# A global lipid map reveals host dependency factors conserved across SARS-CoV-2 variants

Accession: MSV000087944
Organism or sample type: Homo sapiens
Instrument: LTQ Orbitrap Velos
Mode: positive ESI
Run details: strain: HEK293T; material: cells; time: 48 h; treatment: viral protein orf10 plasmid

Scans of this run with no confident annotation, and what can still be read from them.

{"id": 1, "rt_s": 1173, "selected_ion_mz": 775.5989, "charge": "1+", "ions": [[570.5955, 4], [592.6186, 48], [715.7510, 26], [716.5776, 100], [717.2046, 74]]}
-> Ion formula probably C42H84N2O8P+. This scan alone may not settle the call.

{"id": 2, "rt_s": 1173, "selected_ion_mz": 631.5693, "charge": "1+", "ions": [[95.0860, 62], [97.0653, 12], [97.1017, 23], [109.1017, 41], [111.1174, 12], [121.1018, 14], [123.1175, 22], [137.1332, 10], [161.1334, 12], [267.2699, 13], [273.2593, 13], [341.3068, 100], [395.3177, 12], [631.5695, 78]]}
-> C41H75O4+; most likely C41H76O5 as [M+H-H2O]+. No structure assigned. Likely class: Glycerolipids. (p = 0.91).
Assigned peaks: 95.0860: C7H11+; 97.0653: C6H9O+; 97.1017: C7H13+; 109.1017: C8H13+; 111.1174: C8H15+; 121.1018: C9H13+; 123.1175: C9H15+; 137.1332: C10H17+; 161.1334: C12H17+; 267.2699: C18H35O+; 273.2593: C20H33+; 341.3068: C21H41O3+; 395.3177: C24H43O4+; 631.5695: C41H75O4+ (precursor)

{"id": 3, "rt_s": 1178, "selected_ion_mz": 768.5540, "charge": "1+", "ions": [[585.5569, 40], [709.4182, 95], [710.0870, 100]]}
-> Ion formula probably C41H80NNaO8P+. This scan alone may not settle the call. Much of the strong signal is not assigned to this ion.

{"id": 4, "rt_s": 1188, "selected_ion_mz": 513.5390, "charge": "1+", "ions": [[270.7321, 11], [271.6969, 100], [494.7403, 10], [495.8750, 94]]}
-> Reads as inorganic or metal-containing ion. (p = 0.65)

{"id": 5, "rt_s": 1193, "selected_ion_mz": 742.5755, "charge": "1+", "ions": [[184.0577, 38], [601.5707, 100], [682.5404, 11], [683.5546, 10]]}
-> Ion formula probably C42H81NO7P+. Likely class: Glycerophospholipids. (p = 0.83).
Assigned peaks: 601.5707: C37H78O3P+

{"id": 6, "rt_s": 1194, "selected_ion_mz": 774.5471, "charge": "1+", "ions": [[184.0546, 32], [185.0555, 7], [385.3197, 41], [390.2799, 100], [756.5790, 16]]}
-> Ion formula probably C45H77NO7P+. (p = 0.73).
Assigned peaks: 390.2799: C27H36NO+

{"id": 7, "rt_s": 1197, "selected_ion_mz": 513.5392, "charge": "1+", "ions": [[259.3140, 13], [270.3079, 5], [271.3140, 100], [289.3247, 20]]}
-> Reads as inorganic or metal-containing ion. This scan alone may not settle the call. (p = 0.78)

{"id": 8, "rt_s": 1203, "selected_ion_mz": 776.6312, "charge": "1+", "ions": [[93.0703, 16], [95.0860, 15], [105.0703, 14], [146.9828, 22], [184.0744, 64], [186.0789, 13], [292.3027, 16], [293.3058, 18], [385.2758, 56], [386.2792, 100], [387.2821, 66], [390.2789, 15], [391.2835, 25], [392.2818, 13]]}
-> Low-mass fragments fit 105.0703 C8H9+, 95.0860 C7H11+, 93.0703 C7H9+. Formula: undetermined. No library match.

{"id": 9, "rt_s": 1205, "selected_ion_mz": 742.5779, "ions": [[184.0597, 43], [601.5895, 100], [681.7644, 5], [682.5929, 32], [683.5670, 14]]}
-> Ion formula probably C42H81NO7P+. This scan alone may not settle the call.

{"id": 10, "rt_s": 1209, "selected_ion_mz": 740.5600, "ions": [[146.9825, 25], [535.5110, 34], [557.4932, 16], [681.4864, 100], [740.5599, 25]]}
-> Tentatively the lipid PC O-32:1 (C40H80NO7P, [M+Na]+). (p = 0.55).
Assigned peaks: 146.9825: C2H5NaO4P+; 535.5110: C35H67O3+; 557.4932: C35H66NaO3+; 681.4864: C37H71NaO7P+ (C3H9N lost); 740.5599: C40H80NNaO7P+ (precursor)

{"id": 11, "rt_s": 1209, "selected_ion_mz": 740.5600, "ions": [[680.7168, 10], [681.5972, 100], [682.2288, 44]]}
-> Ion formula probably C40H80NNaO7P+. This scan alone may not settle the call. Much of the strong signal is not assigned to this ion.

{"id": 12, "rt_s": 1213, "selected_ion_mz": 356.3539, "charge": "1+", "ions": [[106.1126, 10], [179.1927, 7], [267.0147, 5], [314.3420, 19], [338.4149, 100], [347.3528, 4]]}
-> The ion is C22H46NO2+. Much of the strong signal is not assigned to this ion.

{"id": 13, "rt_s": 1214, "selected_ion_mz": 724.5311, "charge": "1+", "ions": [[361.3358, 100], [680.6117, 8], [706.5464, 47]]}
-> Tentatively the lipid PE 36:3 (C41H76NO8P, [M+H-H2O]+). (p = 0.50).
Assigned peaks: 361.3358: C24H43NO+•

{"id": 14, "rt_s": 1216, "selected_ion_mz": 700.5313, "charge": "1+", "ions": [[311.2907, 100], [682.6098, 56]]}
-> Ion formula probably C39H75NO7P+. Much of the strong signal is not assigned to this ion.

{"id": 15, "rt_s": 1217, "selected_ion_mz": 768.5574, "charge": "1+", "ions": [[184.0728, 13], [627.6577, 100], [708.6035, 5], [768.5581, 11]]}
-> Ion formula probably C43H79NO8P+. Much of the strong signal is not assigned to this ion.
